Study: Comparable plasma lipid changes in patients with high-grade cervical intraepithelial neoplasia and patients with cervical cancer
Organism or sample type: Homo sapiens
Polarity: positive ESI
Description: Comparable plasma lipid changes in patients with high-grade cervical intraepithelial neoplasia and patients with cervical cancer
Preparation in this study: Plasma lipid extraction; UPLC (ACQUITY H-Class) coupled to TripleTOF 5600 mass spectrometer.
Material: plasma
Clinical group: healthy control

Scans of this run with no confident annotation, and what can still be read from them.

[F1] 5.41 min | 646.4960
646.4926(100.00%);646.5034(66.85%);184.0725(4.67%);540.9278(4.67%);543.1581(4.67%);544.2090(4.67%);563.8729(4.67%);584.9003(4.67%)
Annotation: Ion formula probably C35H70N2O6P+. What was isolated is the M+1 isotope of that ion.

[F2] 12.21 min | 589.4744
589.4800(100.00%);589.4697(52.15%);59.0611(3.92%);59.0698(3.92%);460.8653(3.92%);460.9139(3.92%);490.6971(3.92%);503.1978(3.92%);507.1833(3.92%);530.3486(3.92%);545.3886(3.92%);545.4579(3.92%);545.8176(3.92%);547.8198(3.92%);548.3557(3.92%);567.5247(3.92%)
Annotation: Ion formula probably C35H66NaO5+. This ion alone may not settle the call.

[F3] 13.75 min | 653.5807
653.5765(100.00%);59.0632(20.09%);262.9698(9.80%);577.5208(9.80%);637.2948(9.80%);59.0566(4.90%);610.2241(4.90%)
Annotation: Ion formula probably C39H77N2O5+. This ion alone may not settle the call.

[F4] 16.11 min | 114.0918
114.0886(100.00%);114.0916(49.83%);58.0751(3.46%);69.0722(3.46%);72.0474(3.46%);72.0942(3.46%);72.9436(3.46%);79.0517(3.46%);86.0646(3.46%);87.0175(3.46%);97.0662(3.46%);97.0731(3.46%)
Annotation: Ion formula probably C6H12NO+. This scan alone may not settle the call.
